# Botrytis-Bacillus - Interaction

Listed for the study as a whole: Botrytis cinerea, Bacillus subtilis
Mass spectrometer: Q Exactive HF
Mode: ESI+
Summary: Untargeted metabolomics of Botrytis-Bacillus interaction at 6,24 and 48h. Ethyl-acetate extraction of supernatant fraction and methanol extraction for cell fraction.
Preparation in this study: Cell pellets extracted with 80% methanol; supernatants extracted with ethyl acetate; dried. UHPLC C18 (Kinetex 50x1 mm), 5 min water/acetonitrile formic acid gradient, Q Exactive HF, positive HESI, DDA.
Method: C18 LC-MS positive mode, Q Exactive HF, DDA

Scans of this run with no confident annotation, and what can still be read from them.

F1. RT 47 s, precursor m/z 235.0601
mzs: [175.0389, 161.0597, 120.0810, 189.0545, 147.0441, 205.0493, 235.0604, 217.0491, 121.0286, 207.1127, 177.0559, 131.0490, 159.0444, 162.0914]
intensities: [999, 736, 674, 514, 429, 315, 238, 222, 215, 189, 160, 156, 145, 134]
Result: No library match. No confident formula. Losses from the precursor: CH2O to 205.0493, CH2O2 to 189.0545, C2H4O2 to 175.0389, C2H2O3 to 161.0597. Fragments with one fitting formula: 131.0490 C9H7O+.

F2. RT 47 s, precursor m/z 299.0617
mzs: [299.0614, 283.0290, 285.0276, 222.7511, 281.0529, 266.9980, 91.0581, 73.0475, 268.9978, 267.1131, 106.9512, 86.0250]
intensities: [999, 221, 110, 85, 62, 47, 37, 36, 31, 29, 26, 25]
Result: Likely metal adduct ion.

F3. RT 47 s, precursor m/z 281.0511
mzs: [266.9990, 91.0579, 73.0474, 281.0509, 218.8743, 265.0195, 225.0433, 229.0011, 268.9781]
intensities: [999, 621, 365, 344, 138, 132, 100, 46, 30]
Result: Likely siloxane background ion.

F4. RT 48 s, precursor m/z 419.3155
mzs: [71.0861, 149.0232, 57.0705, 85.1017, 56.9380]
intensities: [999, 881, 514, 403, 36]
annotation: ["C5H11+", "C8H5O3+", "C4H9+", "C6H13+", null]
Result: C26H43O4+; most likely C26H42O4 as [M+H]+. No structure assigned. Class: Benzene and substituted derivatives.
Candidates for C26H42O4 [M+H]+, with the chance of each: Diisononyl phthalate, CC(C)CCCCCCOC(=O)c1ccccc1C(=O)OCCCCCCC(C)C, p=0.30 | Bis(3,5,5-trimethylhexyl) phthalate, CC(CCOC(=O)c1ccccc1C(=O)OCCC(C)CC(C)(C)C)CC(C)(C)C, p=0.05 | bis(2,4-dimethylheptyl) benzene-1,2-dicarboxylate, CCCC(C)CC(C)COC(=O)c1ccccc1C(=O)OCC(C)CC(C)CCC, p=0.03 | something else, p=0.62

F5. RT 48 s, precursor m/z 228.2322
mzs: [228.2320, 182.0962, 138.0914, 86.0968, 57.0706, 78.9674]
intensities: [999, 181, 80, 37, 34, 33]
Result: Tentative composition C14H30NO+.

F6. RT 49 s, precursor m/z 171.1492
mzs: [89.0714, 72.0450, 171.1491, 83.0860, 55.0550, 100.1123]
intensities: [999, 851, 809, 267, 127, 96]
annotation: ["C3H9N2O+ (C6H10 lost)", "C3H6NO+ (C6H13N lost)", "precursor", "C6H11+ (C3H8N2O lost)", "C4H7+ (C5H12N2O lost)", "C6H14N+ (C3H5NO lost)"]
Result: C9H19N2O+; most likely C9H18N2O as [M+H]+. No structure assigned.
Candidates for C9H18N2O [M+H]+, with the chance of each: 3-Cyclohexyl-1,1-dimethylurea, CN(C)C(=O)NC1CCCCC1, p=0.28 | something else, p=0.72

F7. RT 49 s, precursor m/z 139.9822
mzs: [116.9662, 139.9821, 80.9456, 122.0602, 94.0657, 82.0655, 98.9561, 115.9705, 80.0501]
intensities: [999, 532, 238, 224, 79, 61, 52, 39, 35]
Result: Likely inorganic or metal-containing ion.

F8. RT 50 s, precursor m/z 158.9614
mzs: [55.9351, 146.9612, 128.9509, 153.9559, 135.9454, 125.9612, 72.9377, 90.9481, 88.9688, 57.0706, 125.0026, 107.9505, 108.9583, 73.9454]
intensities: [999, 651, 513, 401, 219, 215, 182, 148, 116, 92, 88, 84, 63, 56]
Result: Likely inorganic or metal-containing ion.

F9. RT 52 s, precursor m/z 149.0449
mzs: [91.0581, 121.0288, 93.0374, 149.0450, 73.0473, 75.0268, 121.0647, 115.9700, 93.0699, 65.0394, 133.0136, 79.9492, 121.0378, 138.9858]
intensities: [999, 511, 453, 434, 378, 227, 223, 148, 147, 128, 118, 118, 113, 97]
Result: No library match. No confident formula.

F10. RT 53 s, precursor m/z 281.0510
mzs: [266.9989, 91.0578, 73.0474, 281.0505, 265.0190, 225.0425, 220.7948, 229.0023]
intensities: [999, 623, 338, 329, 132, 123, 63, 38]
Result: Likely siloxane background ion.

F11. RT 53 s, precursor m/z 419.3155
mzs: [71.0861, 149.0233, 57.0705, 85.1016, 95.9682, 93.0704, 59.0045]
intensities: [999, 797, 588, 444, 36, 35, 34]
annotation: ["C5H11+", "C8H5O3+", "C4H9+", "C6H13+", null, null, null]
Result: C26H43O4+; most likely C26H42O4 as [M+H]+. No structure assigned. Class: Benzene and substituted derivatives.
Candidates for C26H42O4 [M+H]+, with the chance of each: Diisononyl phthalate, CC(C)CCCCCCOC(=O)c1ccccc1C(=O)OCCCCCCC(C)C, p=0.30 | Bis(3,5,5-trimethylhexyl) phthalate, CC(CCOC(=O)c1ccccc1C(=O)OCCC(C)CC(C)(C)C)CC(C)(C)C, p=0.05 | bis(2,4-dimethylheptyl) benzene-1,2-dicarboxylate, CCCC(C)CC(C)COC(=O)c1ccccc1C(=O)OCC(C)CC(C)CCC, p=0.03 | something else, p=0.62

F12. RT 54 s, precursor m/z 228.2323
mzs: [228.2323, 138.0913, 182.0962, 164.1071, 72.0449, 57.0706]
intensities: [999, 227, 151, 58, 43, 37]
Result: Tentative composition C14H30NO+. A better scan would help confirm this.

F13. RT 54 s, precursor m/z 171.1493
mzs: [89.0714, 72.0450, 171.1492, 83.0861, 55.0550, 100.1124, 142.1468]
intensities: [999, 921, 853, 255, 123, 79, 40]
annotation: ["C3H9N2O+ (C6H10 lost)", "C3H6NO+ (C6H13N lost)", "precursor", "C6H11+ (C3H8N2O lost)", "C4H7+ (C5H12N2O lost)", "C6H14N+ (C3H5NO lost)", null]
Result: C9H19N2O+; most likely C9H18N2O as [M+H]+. No structure assigned.
Candidates for C9H18N2O [M+H]+, with the chance of each: 3-Cyclohexyl-1,1-dimethylurea, CN(C)C(=O)NC1CCCCC1, p=0.28 | something else, p=0.72

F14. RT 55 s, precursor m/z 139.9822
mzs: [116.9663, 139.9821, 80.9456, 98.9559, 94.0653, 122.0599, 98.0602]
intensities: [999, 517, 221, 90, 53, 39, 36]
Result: Likely inorganic or metal-containing ion.

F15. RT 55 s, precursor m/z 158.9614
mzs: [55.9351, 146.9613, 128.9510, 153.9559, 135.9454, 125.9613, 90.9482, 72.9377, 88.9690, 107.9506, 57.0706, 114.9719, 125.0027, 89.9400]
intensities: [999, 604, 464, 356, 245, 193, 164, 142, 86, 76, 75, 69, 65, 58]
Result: Likely inorganic or metal-containing ion.

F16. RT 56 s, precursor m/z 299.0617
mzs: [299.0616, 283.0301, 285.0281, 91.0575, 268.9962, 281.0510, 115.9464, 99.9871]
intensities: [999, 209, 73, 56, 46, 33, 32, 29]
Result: Likely metal adduct ion.

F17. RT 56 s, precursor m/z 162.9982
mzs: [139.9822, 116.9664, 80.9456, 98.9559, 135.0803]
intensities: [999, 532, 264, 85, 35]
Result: Likely inorganic or metal-containing ion.

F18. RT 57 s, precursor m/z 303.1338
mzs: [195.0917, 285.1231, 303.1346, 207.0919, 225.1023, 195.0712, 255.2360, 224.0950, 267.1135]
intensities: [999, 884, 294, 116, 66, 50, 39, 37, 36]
annotation: ["C13H11N2+ (C3H8O4 lost)", "C16H17N2O3+ (H2O lost)", "precursor", "C14H11N2+ (C2H8O4 lost)", "C14H13N2O+ (C2H6O3 lost)", null, null, null, null]
Result: [M+H]+ of C16H18N2O4; best candidate, uncertain: Aspergillspin B, OCC(O)C(O)CC(O)c1nccc2c1[nH]c1ccccc12.
Candidates for C16H18N2O4 [M+H]+, with the chance of each: Aspergillspin B, OCC(O)C(O)CC(O)c1nccc2c1[nH]c1ccccc12, p=0.54 | something else, p=0.46

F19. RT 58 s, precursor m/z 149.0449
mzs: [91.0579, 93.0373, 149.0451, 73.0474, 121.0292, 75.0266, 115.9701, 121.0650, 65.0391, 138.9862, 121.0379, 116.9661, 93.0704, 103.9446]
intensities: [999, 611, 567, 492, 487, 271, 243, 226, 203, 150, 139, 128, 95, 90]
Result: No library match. No confident formula.

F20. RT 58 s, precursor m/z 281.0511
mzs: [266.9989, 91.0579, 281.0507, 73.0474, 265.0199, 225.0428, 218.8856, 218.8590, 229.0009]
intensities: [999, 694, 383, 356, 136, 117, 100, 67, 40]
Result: Likely siloxane background ion.

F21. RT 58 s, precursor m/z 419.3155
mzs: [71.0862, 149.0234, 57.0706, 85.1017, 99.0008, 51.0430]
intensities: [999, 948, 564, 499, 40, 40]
annotation: ["C5H11+", "C8H5O3+", "C4H9+", "C6H13+", null, null]
Result: C26H43O4+; most likely C26H42O4 as [M+H]+. No structure assigned. Class: Benzene and substituted derivatives.
Candidates for C26H42O4 [M+H]+, with the chance of each: Diisononyl phthalate, CC(C)CCCCCCOC(=O)c1ccccc1C(=O)OCCCCCCC(C)C, p=0.30 | Bis(3,5,5-trimethylhexyl) phthalate, CC(CCOC(=O)c1ccccc1C(=O)OCCC(C)CC(C)(C)C)CC(C)(C)C, p=0.05 | bis(2,4-dimethylheptyl) benzene-1,2-dicarboxylate, CCCC(C)CC(C)COC(=O)c1ccccc1C(=O)OCC(C)CC(C)CCC, p=0.03 | something else, p=0.62

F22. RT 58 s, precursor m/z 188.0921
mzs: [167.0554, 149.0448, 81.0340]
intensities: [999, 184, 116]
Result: Likely siloxane background ion.

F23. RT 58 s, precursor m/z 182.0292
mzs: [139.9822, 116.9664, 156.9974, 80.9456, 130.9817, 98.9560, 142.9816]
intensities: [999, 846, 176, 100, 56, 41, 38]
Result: Likely inorganic or metal-containing ion.

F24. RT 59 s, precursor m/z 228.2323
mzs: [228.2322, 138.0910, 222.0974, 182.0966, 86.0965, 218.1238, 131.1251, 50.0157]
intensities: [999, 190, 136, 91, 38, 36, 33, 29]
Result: Tentative composition C14H30NO+. A better scan would help confirm this.

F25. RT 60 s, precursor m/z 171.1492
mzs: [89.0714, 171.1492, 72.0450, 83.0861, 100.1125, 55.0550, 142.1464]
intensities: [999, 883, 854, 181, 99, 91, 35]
annotation: ["C3H9N2O+ (C6H10 lost)", "precursor", "C3H6NO+ (C6H13N lost)", "C6H11+ (C3H8N2O lost)", "C6H14N+ (C3H5NO lost)", "C4H7+ (C5H12N2O lost)", null]
Result: C9H19N2O+; most likely C9H18N2O as [M+H]+. No structure assigned.
Candidates for C9H18N2O [M+H]+, with the chance of each: 3-Cyclohexyl-1,1-dimethylurea, CN(C)C(=O)NC1CCCCC1, p=0.28 | something else, p=0.72

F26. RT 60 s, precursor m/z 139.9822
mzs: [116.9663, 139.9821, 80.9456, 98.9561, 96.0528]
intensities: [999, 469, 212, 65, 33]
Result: Likely inorganic or metal-containing ion.

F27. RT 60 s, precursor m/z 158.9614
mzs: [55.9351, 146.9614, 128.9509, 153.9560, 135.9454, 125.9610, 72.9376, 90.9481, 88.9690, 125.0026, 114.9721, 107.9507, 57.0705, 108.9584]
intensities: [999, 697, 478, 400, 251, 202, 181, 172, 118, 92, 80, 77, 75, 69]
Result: Likely inorganic or metal-containing ion.

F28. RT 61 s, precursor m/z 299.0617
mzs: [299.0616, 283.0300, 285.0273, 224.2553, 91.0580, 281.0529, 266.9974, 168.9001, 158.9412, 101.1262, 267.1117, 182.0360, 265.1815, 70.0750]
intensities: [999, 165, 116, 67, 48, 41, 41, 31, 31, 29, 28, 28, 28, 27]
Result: Likely metal adduct ion.

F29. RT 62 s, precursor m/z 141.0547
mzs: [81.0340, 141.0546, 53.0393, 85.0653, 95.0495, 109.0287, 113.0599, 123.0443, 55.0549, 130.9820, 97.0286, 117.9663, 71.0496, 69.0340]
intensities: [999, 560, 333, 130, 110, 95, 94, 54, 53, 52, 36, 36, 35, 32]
annotation: ["C5H5O+ (C2H4O2 lost)", "precursor", "C4H5+ (C3H4O3 lost)", "C5H9O+ (C2O2 lost)", "C6H7O+ (CH2O2 lost)", "C6H5O2+ (CH4O lost)", "C6H9O2+ (CO lost)", "C7H7O2+ (H2O lost)", "C4H7+ (C3H2O3 lost)", null, null, null, null, null]
Result: C7H9O3+; most likely C7H8O3 as [M+H]+. No structure assigned.
Candidates for C7H8O3 [M+H]+, with the chance of each: COCc1ccc(C=O)o1, p=0.15 | 4-methoxycyclohex-4-ene-1,2-dione, COC1=CCC(=O)C(=O)C1, p=0.04 | 4-methoxycyclohex-4-ene-1,3-dione, COC1=CCC(=O)CC1=O, p=0.03 | something else, p=0.78
